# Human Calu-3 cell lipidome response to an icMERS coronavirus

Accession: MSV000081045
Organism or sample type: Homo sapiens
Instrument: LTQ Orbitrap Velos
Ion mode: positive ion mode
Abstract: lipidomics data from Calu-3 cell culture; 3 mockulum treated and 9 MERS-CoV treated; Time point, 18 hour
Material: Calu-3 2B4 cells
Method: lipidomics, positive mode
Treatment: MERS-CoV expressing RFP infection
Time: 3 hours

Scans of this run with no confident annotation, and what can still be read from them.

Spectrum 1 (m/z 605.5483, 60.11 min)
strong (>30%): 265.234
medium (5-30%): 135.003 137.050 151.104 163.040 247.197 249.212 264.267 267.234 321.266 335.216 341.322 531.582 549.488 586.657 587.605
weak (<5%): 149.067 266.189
Composition C39H73O4+; not identified further. This scan alone may not settle the call.

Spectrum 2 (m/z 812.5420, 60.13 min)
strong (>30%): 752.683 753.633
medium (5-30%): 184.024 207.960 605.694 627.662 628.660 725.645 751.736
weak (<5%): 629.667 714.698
Tentative composition C44H79NO10P+. This scan alone may not settle the call. Much of the strong signal is not assigned to this ion.

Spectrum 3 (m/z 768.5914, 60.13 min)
strong (>30%): 184.074 [C5H15NO4P+] 379.321 [C24H43O3+] 627.530 709.515 [C41H74O7P+ (C3H9N lost)]
medium (5-30%): 120.966 146.982 164.009 337.274 [C21H37O3+] 341.305 [C21H41O3+] 363.289 [C23H39O3+] 390.277 [C20H41NO4P+] 563.540 [C37H71O3+] 585.525 [C39H69O3+ (C5H14NO4P lost)] 605.551 [C39H73O4+ (C5H10NO3P lost)] 670.475 725.509 768.590 [precursor]
weak (<5%): 391.321 [C25H43O3+]
Tentatively the lipid PC 36:2 (C44H84NO8P, [M+H-H2O]+). This scan alone may not settle the call. Confidence 0.56.

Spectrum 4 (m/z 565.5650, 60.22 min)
strong (>30%): 282.280 [C18H36NO+] 299.306 [C18H39N2O+] 310.311 [C20H40NO+] 327.337 [C20H43N2O+]
medium (5-30%): 281.296 [C18H37N2+] 283.283 309.327 [C20H41N2+] 311.314
weak (<5%): 328.341 565.568 [precursor]
Likely N-[2-(hexadecanoylamino)ethyl]octadecanamide, CCCCCCCCCCCCCCCCCC(=O)NCCNC(=O)CCCCCCCCCCCCCCC or a close isomer (C36H72N2O2, [M+H]+). Class: Fatty Acyls. Confidence 0.73.
Chance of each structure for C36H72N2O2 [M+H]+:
73% N-[2-(hexadecanoylamino)ethyl]octadecanamide, CCCCCCCCCCCCCCCCCC(=O)NCCNC(=O)CCCCCCCCCCCCCCC
27% not listed

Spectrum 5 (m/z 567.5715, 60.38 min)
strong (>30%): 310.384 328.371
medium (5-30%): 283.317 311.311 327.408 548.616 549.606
Tentative composition C36H73N2O2+. The selected precursor is its M+2 isotope peak.

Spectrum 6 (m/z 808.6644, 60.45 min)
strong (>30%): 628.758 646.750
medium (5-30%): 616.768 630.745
Composition C48H90NO8+; not identified further. This scan alone may not settle the call. Much of the strong signal is not assigned to this ion.

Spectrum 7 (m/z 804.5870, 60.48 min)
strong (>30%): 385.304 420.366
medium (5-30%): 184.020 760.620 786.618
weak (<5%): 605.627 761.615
Composition C47H83NO7P+; not identified further. This scan alone may not settle the call.

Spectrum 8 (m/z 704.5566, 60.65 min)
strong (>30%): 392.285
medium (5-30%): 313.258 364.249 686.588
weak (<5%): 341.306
Composition C39H79NO7P+; not identified further. This scan alone may not settle the call. Much of the strong signal is not assigned to this ion.

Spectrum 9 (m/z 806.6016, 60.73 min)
strong (>30%): 392.331 [C28H42N+] 415.369 421.362
medium (5-30%): 184.007 385.305 386.329 389.355 418.346 420.377 422.357 665.684 762.646 787.721 788.663
weak (<5%): 387.330 446.378 [C25H53NO3P+] 763.652
Composition C47H85NO7P+; not identified further. Class: Glycerophospholipids. This scan alone may not settle the call. Confidence 0.94.

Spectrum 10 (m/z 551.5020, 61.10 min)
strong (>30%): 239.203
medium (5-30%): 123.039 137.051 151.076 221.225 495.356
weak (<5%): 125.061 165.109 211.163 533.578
Tentative composition C35H67O4+. This scan alone may not settle the call.

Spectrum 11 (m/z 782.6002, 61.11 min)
strong (>30%): 146.982 184.073 [C5H15NO4P+]
medium (5-30%): 93.070 [C7H9+] 95.085 [C7H11+] 105.070 [C8H9+] 109.101 [C8H13+] 119.085 [C9H11+] 121.101 [C9H13+] 264.269 [C18H34N+] 322.347 [C22H44N+] 323.351 324.354 362.279 577.518 [C37H69O4+] 599.500
weak (<5%): 91.054 [C7H7+] 97.101 [C7H13+] 120.966 133.101 [C10H13+] 135.117 [C10H15+] 164.008 421.328 467.254
Tentative composition C45H85NO7P+. Class: Glycerophospholipids. This scan alone may not settle the call. Confidence 0.74.

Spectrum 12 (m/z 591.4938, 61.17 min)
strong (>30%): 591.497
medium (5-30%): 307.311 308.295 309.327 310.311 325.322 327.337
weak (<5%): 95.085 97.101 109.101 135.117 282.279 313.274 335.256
Tentative composition C35H68NaO5+.

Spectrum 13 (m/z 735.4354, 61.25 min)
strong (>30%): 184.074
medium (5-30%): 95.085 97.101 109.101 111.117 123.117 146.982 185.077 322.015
Low-mass fragments fit 123.117 C9H15+, 111.117 C8H15+, 109.101 C8H13+, 97.101 C7H13+, 95.085 C7H11+.

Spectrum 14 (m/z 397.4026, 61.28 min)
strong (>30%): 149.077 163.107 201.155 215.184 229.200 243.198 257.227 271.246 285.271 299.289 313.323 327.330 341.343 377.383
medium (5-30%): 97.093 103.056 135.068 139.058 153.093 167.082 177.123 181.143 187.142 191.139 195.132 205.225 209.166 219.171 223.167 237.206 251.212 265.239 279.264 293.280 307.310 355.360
Tentative composition C26H53O2+. Much of the strong signal is not assigned to this ion.

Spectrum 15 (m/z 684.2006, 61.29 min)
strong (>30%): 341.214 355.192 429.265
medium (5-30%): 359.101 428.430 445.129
Likely siloxane background ion. This scan alone may not settle the call. Confidence 0.93.
